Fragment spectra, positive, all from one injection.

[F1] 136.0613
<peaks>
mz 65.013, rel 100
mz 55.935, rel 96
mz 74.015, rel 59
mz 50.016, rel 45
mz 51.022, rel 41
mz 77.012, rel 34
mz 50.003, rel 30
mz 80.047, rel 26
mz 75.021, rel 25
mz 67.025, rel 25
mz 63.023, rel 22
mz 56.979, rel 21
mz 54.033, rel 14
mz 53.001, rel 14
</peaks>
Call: Ion formula C5H6N5+; adduct and structure open. Retention time: 0.9 min.

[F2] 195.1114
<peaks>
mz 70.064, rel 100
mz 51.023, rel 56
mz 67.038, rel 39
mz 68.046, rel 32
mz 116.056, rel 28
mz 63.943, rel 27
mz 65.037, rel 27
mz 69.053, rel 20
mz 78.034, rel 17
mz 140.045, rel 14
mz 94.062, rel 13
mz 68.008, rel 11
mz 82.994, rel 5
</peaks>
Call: Ion formula C10H15N2O2+; adduct and structure open. This scan alone may not settle the call. Some main peaks are unassigned, so the spectrum may be mixed. Retention time: 0.9 min.

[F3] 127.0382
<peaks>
mz 51.024, rel 100, label C4H3+ loss of C2H4O3
mz 50.013, rel 44
mz 57.933, rel 37
mz 59.929, rel 5
</peaks>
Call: Ion formula C6H7O3+; adduct and structure open. This scan alone may not settle the call. Confidence 0.97. Retention time: 0.9 min.

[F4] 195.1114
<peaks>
mz 68.049, rel 100, label C4H6N+ loss of C6H9NO2
mz 70.065, rel 75, label C4H8N+ loss of C6H7NO2
mz 69.054, rel 56
mz 142.037, rel 54
mz 88.026, rel 50
mz 113.035, rel 39, label C4H5N2O2+ loss of C6H10
mz 119.056, rel 38
mz 65.036, rel 36
mz 91.049, rel 31, label C2H7N2O2+ loss of C8H8
mz 152.077, rel 29
mz 83.058, rel 20, label C4H7N2+ loss of C6H8O2
mz 89.036, rel 15
mz 75.022, rel 14
mz 80.044, rel 14
</peaks>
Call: Ion formula C10H15N2O2+; adduct and structure open. This scan alone may not settle the call. Confidence 0.97. Retention time: 0.9 min.
Candidates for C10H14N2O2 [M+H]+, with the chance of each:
  O=C1C2CCCN2C(=O)C2CCCN12: 0.43
  C=CCC1NC(=O)C2CCCN2C1=O: 0.03
  other: 0.54

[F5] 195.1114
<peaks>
mz 70.065, rel 100, label C4H8N+ loss of C6H7NO2
mz 53.038, rel 52, label C4H5+ loss of C6H10N2O2
mz 98.058, rel 41
mz 54.031, rel 29
mz 94.052, rel 29
mz 55.018, rel 27, label C3H3O+ loss of C7H12N2O
mz 60.988, rel 23
mz 78.033, rel 22, label C5H4N+ loss of C5H11NO2
mz 50.017, rel 21
mz 77.034, rel 19
mz 71.067, rel 18
mz 79.044, rel 18
mz 94.066, rel 16, label C6H8N+ loss of C4H7NO2
mz 177.110, rel 16
</peaks>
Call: Best ion formula, uncertain: C10H15N2O2+. Confidence 0.61. Retention time: 0.9 min.

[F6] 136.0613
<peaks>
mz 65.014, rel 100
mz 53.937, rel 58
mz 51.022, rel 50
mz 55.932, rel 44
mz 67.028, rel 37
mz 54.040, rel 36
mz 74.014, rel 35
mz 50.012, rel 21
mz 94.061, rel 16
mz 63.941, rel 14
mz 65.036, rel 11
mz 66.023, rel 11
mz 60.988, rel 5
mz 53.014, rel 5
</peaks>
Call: Ion formula C5H6N5+; adduct and structure open. Some main peaks are unassigned, so the spectrum may be mixed. Retention time: 0.9 min.

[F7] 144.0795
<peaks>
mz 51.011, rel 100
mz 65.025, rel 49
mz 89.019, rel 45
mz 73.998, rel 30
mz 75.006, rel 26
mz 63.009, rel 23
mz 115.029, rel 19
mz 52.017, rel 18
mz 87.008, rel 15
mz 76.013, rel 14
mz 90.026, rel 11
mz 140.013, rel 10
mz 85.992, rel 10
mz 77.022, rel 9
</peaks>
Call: Ion formula C10H10N+; adduct and structure open. This scan alone may not settle the call. Retention time: 0.8 min.

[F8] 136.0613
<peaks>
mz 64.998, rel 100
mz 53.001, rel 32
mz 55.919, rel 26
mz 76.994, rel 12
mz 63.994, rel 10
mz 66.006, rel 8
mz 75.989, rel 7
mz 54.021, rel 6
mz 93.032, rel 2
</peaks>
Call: Ion formula C5H6N5+; adduct and structure open. This scan alone may not settle the call. Some main peaks are unassigned, so the spectrum may be mixed. Retention time: 0.8 min.

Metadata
Species: Antarctic bacteria
MS platform: Agilent QTOF
Preparation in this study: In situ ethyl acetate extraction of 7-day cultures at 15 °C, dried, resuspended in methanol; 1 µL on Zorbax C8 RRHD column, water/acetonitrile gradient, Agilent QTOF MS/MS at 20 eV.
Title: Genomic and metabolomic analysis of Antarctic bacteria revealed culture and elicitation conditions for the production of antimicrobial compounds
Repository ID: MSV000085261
